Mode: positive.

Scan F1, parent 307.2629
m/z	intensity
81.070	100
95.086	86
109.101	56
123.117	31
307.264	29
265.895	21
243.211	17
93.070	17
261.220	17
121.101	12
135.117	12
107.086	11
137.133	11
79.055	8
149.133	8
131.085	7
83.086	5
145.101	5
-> C20H35O2+; most likely C20H34O2 as [M+H]+. No structure assigned. RT = 4.3 min.
Peaks: 79.055: C6H7+; 81.070: C6H9+; 83.086: C6H11+; 93.070: C7H9+; 95.086: C7H11+; 107.086: C8H11+; 109.101: C8H13+ loss of C12H22O2; 121.101: C9H13+ loss of C11H22O2; 123.117: C9H15+ loss of C11H20O2; 131.085: C10H11+ loss of C10H24O2; 135.117: C10H15+ loss of C10H20O2; 137.133: C10H17+ loss of C10H18O2; 145.101: C11H13+ loss of C9H22O2; 149.133: C11H17+ loss of C9H18O2; 243.211: C18H27+ loss of C2H8O2; 307.264: C20H35O2+ precursor

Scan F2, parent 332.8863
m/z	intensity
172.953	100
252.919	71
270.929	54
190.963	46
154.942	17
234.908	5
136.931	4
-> Likely inorganic or metal-containing ion. RT = 4.3 min

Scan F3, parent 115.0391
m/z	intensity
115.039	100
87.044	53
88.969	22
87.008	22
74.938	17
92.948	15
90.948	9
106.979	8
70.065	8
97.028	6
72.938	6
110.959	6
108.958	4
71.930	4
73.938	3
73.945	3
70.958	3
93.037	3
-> Neutral losses: H2O to 97.028, CO to 87.044, C2H4 to 87.008. Low-mass fragments fit 87.044 C4H7O2+, 87.008 C3H3O3+. RT = 4.3 min

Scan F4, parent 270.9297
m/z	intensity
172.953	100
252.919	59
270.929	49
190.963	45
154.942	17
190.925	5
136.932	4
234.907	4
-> Likely inorganic or metal-containing ion. RT = 4.2 min

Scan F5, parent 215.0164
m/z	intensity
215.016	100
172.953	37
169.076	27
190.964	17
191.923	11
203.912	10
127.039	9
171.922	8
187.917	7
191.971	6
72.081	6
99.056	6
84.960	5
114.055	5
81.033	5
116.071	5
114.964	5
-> Likely inorganic or metal-containing ion. RT = 4.3 min

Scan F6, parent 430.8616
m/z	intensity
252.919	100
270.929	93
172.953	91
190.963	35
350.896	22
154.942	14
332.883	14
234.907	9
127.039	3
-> Likely inorganic or metal-containing ion. RT = 4.3 min

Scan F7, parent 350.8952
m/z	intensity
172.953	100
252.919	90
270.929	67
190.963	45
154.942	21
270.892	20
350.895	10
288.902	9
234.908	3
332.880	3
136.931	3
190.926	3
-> Likely inorganic or metal-containing ion. RT = 4.3 min

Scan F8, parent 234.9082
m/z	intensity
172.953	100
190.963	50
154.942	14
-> Likely inorganic or metal-containing ion. RT = 4.2 min

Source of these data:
Study organism: Solanum lycopersicum
Instrument: Q Exactive
This injection: material: soil; method: Scherzo column, positive ESI, Q Exactive; extract: methanol-water (1:1)
Study: Tomato Endophyte Positive Mode
